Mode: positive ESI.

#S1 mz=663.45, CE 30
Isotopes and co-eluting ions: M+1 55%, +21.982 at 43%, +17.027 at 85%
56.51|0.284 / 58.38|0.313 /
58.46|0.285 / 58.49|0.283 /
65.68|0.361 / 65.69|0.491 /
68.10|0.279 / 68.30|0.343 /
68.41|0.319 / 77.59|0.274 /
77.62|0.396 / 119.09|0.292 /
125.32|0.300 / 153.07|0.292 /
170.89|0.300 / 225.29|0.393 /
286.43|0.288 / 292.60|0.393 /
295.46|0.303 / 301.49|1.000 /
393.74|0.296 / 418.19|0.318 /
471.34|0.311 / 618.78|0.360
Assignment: Composition C42H64O4P+; not identified further. A better scan would help confirm this. Retention time: 766 s.

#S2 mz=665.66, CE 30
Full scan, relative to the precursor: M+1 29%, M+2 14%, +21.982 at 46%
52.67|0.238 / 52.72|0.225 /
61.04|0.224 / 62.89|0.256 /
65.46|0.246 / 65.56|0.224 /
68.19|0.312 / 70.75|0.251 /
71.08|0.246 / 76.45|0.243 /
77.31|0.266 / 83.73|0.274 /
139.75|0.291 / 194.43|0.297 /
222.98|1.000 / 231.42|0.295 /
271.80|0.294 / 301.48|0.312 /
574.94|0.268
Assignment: Tentative composition C42H85N2O3+. A better scan would help confirm this. Retention time: 766 s.

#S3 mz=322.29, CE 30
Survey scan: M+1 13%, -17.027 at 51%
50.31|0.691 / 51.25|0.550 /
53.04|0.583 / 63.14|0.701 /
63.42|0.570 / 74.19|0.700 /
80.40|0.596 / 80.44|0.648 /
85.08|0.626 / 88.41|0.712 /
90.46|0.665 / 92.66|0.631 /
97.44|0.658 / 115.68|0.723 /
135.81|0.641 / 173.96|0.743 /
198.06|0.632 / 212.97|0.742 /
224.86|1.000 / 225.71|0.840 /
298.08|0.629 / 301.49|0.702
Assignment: Composition C17H40NO4+; not identified further. A better scan would help confirm this. Retention time: 766 s.

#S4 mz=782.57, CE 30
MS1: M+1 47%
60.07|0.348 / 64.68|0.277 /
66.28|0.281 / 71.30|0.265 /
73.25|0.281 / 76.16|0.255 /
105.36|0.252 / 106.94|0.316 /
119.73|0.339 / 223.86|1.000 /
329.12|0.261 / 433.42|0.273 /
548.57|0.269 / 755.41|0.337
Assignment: Composition C42H82NNaO8P+; not identified further. A better scan would help confirm this. Retention time: 766 s.

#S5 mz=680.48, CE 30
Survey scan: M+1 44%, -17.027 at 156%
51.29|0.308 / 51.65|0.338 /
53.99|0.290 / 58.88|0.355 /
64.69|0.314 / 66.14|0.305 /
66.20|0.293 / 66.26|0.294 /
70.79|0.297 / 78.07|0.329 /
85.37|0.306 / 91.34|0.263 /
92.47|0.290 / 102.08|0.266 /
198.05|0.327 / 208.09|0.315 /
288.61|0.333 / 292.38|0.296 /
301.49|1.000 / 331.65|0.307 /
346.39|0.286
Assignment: Composition C42H67NO4P+; not identified further. Another ion of the same compound would help confirm this. Retention time: 767 s.

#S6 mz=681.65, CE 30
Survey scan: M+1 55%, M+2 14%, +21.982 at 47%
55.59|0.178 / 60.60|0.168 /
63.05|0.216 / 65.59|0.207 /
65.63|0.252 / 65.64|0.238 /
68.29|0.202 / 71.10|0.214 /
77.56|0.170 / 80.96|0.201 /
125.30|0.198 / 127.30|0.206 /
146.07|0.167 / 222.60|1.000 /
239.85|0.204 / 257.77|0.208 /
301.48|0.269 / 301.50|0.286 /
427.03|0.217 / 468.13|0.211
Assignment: Composition C42H85N2O4+; not identified further. A better scan would help confirm this. Retention time: 767 s.

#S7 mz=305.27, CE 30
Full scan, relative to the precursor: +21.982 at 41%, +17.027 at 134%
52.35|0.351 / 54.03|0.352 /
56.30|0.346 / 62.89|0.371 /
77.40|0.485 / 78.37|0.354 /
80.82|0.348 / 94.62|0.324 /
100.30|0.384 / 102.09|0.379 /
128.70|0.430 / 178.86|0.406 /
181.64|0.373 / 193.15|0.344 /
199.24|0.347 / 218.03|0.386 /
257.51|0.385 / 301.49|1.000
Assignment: Tentative composition C17H37O4+. Another ion of the same compound would help confirm this. Retention time: 767 s.

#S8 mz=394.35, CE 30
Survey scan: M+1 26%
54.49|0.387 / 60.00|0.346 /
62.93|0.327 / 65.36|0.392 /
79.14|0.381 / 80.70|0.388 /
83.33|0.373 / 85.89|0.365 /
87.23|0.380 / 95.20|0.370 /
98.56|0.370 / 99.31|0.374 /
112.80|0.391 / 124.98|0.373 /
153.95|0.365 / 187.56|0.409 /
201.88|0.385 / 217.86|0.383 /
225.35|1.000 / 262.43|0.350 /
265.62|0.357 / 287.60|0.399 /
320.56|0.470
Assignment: Composition C21H48NO5+; not identified further. A better scan would help confirm this. Retention time: 768 s.

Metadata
Mass spectrometer: Thermo Q Exactive HF-X Orbitrap
Method: reversed phase C30, polarity switching
Run type: pooled QC
Sample: sec fraction: QC Pool; sample source: Plasma VLDL Fraction; material: Blood (plasma); chromatography: Reversed phase; Thermo Accucore C30 (150 x 2.1 mm, 2.6 µm)
Data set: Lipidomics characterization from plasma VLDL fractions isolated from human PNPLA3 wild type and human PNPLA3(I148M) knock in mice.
